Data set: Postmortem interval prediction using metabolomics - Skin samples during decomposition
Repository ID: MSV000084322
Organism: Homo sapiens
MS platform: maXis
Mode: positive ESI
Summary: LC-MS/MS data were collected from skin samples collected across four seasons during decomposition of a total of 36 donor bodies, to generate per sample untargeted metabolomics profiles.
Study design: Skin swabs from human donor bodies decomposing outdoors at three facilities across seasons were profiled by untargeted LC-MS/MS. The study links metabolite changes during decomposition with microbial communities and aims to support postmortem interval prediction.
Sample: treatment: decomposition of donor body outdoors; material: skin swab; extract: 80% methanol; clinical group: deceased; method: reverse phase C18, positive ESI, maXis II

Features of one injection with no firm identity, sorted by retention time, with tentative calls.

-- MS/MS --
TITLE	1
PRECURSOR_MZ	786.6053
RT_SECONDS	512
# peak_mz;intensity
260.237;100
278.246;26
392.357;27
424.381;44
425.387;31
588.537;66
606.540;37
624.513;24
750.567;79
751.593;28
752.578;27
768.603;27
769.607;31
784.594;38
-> Tentatively the lipid HexCer 38:2;O4 (C44H83NO10, [M+H]+). (p = 0.64).
Assigned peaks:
260.237: C18H30N+
278.246: C18H32NO+
424.381: C26H50NO3+
588.537: C38H70NO3+ loss of C6H14O7
606.540: C38H72NO4+ loss of C6H12O6
768.603: C44H82NO9+ loss of H2O

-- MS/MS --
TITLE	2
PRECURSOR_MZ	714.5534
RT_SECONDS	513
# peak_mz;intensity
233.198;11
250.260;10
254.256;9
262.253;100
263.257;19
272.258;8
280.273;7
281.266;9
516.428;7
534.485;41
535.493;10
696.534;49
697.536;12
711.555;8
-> Probably HexCer 34:2;O3, C40H75NO9, as [M+H]+. (p = 0.74).
Assigned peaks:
262.253: C18H32N+
272.258: C16H34NO2+
516.428: C29H58NO6+ loss of C11H18O3
534.485: C34H64NO3+ loss of C6H12O6
535.493: C38H63O+ loss of C2H13NO8
696.534: C40H74NO8+ loss of H2O

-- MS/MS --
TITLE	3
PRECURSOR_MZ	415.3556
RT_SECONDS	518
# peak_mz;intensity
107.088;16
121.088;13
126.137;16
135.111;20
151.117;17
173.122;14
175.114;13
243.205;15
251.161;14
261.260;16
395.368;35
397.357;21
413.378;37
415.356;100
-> Best ion formula, uncertain: C28H47O2+. This scan alone may not settle the call. Some main peaks are unassigned, so the spectrum may be mixed.

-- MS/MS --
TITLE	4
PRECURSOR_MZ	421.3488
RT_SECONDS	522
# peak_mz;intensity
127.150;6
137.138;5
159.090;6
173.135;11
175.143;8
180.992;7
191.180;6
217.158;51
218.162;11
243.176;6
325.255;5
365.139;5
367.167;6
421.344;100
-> Best ion formula, uncertain: C30H45O+. This scan alone may not settle the call. (p = 0.81).
Assigned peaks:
127.150: C9H19+
191.180: C14H23+
217.158: C15H21O+
243.176: C17H23O+ loss of C13H22
325.255: C23H33O+ loss of C7H12
421.344: precursor

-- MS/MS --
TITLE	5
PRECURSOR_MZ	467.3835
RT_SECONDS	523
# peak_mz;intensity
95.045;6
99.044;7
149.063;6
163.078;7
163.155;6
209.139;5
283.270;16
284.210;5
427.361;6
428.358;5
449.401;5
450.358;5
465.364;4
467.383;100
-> Best ion formula, uncertain: C30H52NaO2+. Another ion of the same compound would help confirm this.

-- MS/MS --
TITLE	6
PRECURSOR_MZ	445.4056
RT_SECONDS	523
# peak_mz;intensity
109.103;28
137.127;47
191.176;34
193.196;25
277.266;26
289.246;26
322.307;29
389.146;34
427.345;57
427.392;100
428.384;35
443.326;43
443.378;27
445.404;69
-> Best ion formula, uncertain: C30H53O2+. Some main peaks are unassigned, so the spectrum may be mixed.

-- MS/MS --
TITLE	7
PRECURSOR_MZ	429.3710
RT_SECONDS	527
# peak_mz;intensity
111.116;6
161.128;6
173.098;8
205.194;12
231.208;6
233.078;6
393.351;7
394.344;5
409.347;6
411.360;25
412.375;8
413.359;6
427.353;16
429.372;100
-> Best ion formula, uncertain: C29H49O2+.

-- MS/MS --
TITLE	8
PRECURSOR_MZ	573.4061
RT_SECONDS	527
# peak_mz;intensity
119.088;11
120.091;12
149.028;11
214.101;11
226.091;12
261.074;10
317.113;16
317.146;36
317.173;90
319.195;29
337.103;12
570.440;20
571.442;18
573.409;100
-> Best ion formula, uncertain: C33H58NaO6+. This scan alone may not settle the call.

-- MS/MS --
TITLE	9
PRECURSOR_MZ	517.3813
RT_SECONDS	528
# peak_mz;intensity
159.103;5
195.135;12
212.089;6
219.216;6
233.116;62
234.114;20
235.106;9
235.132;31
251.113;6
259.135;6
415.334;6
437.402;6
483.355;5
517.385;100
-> Likely formula C30H54O5 ([M+Na]+, ion C30H54NaO5+). This scan alone may not settle the call. (p = 0.80).
Assigned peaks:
159.103: C8H15O3+
195.135: C10H20NaO2+
517.385: precursor

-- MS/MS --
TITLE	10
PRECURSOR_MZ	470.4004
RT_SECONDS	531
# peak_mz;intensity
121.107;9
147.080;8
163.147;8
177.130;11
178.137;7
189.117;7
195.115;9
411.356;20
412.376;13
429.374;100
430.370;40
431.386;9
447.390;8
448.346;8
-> Best ion formula, uncertain: C31H52NO2+. Another ion of the same compound would help confirm this. (p = 0.56).
Assigned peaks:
147.080: C10H11O+
163.147: C12H19+
195.115: C15H15+
429.374: C29H49O2+ loss of C2H3N
430.370: C28H48NO2+ loss of C3H4
431.386: C29H51O2+ loss of C2HN

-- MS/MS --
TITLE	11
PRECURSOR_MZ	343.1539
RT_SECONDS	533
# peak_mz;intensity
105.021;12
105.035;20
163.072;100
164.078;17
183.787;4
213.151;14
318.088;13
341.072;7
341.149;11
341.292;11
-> Composition C20H23O5+; not identified further. This scan alone may not settle the call. Some main peaks are unassigned, so the spectrum may be mixed.

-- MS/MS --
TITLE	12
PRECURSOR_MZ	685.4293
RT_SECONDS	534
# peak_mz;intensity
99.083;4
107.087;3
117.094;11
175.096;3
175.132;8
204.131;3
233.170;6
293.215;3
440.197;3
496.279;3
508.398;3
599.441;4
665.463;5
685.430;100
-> Best ion formula, uncertain: C42H63NaO4P+. Another ion of the same compound would help confirm this.

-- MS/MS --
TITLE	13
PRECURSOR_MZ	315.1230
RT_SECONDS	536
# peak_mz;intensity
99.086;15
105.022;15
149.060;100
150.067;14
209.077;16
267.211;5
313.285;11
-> Tentatively Diethylene glycol dibenzoate, O=C(OCCOCCOC(=O)c1ccccc1)c1ccccc1 (C18H18O5, [M+H]+). This scan alone may not settle the call. (p = 0.61).
Assigned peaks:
149.060: C9H9O2+ loss of C9H10O3
Structure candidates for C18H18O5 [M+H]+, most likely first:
Diethylene glycol dibenzoate, O=C(OCCOCCOC(=O)c1ccccc1)c1ccccc1: 61%
something else: 39%

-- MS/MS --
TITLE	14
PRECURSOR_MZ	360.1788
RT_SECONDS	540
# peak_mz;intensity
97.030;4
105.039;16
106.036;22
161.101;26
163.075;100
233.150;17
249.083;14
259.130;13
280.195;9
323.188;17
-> Composition C20H26NO5+; not identified further. This scan alone may not settle the call. Some main peaks are unassigned, so the spectrum may be mixed.

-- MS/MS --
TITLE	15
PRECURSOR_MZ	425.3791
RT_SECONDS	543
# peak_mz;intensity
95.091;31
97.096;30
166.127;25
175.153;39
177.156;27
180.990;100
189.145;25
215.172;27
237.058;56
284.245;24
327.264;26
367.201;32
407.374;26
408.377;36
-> Best ion formula, uncertain: C30H49O+. This scan alone may not settle the call. Some main peaks are unassigned, so the spectrum may be mixed.

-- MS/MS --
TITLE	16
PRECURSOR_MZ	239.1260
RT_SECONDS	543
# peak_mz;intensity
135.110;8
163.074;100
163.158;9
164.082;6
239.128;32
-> Composition C13H19O4+; not identified further. This scan alone may not settle the call. Some main peaks are unassigned, so the spectrum may be mixed.

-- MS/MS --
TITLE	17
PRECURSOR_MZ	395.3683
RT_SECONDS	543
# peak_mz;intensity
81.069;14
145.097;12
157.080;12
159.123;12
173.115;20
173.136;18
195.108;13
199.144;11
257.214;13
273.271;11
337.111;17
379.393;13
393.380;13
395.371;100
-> Best ion formula, uncertain: C29H47+. This scan alone may not settle the call. Some main peaks are unassigned, so the spectrum may be mixed.

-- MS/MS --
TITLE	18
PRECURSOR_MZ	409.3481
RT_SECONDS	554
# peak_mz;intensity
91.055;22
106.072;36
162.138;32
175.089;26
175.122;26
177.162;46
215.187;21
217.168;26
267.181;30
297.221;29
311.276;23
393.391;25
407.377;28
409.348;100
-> Fragments with one fitting formula: 91.055 C7H7+.

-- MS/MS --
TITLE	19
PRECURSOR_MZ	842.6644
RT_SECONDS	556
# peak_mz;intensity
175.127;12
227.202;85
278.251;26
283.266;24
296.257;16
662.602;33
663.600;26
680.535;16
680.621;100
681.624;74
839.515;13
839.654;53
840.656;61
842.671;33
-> Tentatively the lipid HexCer 42:2;O4 (C48H91NO10, [M+H]+). (p = 0.57).
Assigned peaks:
227.202: C14H27O2+
278.251: C18H32NO+
283.266: C18H35O2+
296.257: C18H34NO2+
662.602: C42H80NO4+ loss of C6H12O6
663.600: C42H79O5+ loss of C6H13NO5
680.535: C36H74NO10+ loss of C12H18
680.621: C42H82NO5+ loss of C6H10O5
681.624: C46H81O3+ loss of C2H11NO7
842.671: precursor

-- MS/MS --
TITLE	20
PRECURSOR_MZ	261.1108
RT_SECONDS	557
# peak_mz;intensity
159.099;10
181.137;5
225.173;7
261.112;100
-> Best ion formula, uncertain: C13H18NaO4+. Another ion of the same compound would help confirm this.

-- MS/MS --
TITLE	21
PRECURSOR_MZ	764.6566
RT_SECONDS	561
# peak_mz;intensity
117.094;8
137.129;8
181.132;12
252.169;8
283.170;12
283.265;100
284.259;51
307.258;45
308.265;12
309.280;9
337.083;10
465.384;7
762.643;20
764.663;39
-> Best ion formula, uncertain: C43H90NO9+. This scan alone may not settle the call. (p = 0.72).
Assigned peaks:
283.170: C19H23O2+
283.265: C18H35O2+
284.259: C17H34NO2+
309.280: C20H37O2+
465.384: C25H53O7+
764.663: precursor

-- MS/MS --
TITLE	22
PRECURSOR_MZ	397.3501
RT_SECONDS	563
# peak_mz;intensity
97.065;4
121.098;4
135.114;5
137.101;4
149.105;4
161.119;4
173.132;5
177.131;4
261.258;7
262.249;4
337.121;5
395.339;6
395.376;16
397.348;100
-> Best ion formula, uncertain: C28H45O+. This scan alone may not settle the call.

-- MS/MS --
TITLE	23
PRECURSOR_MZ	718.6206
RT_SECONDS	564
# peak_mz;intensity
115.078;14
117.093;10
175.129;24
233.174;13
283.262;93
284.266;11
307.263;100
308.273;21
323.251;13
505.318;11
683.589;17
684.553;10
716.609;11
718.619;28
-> Mass differences fit H2O + NH3 to 683.589. Fragments with one fitting formula: 117.093 C6H13O2+.

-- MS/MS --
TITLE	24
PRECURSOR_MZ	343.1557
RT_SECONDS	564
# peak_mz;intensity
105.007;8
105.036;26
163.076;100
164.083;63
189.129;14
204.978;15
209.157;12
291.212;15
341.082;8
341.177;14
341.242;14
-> Tentatively Di(propylene glycol) dibenzoate, CC(COCC(C)OC(=O)c1ccccc1)OC(=O)c1ccccc1 (C20H22O5, [M+H]+). This scan alone may not settle the call. (p = 0.66).
Assigned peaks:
163.076: C10H11O2+ loss of C10H12O3
189.129: C13H17O+ loss of C7H6O4
Structure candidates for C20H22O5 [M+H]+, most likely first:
Di(propylene glycol) dibenzoate, CC(COCC(C)OC(=O)c1ccccc1)OC(=O)c1ccccc1: 66%
3-(3-benzoyloxypropoxy)propyl benzoate, O=C(OCCCOCCCOC(=O)c1ccccc1)c1ccccc1: 8%
2-(2-benzoyloxypropoxy)propyl benzoate, CC(COC(=O)c1ccccc1)OCC(C)OC(=O)c1ccccc1: 7%
something else: 19%

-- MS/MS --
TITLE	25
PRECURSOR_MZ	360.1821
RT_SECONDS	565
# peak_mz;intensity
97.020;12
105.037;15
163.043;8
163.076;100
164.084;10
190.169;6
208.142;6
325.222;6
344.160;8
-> Tentatively Di(propylene glycol) dibenzoate, CC(COCC(C)OC(=O)c1ccccc1)OC(=O)c1ccccc1 (C20H22O5, [M+NH4]+). (p = 0.61).
Assigned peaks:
163.076: C10H11O2+ loss of C10H15NO3
Structure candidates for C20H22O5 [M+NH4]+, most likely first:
Di(propylene glycol) dibenzoate, CC(COCC(C)OC(=O)c1ccccc1)OC(=O)c1ccccc1: 61%
2-(2-benzoyloxypropoxy)propyl benzoate, CC(COC(=O)c1ccccc1)OCC(C)OC(=O)c1ccccc1: 14%
2-(1-benzoyloxypropan-2-yloxy)propyl benzoate, CC(COC(=O)c1ccccc1)OC(C)COC(=O)c1ccccc1: 6%
3-(3-benzoyloxypropoxy)propyl benzoate, O=C(OCCCOCCCOC(=O)c1ccccc1)c1ccccc1: 4%
something else: 15%

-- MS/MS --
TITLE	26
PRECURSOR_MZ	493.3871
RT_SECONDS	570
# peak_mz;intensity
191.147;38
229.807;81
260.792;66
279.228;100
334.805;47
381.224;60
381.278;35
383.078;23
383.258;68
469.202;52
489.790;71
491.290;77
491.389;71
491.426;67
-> Best ion formula, uncertain: C28H54NaO5+. This scan alone may not settle the call.

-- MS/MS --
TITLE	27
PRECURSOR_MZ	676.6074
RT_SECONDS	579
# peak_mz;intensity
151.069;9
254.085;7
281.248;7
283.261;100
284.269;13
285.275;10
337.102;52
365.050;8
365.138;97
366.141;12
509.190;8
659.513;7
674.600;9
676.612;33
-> [M+NH4]+ of C39H78O7; a weak lead is CCCCCCCCCCCCCCCC(=O)OCCOCCOCCOCCOCCOCCCCCCCCCCCCC or something close to it.

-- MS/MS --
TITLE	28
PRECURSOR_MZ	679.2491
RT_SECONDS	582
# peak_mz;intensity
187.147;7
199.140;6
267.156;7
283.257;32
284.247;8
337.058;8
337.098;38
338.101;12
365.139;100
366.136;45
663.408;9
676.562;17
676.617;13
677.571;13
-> No confident match or formula.

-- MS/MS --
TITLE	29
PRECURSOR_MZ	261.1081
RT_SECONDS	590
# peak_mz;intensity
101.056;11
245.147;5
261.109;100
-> Composition C13H18NaO4+; not identified further. Another ion of the same compound would help confirm this.
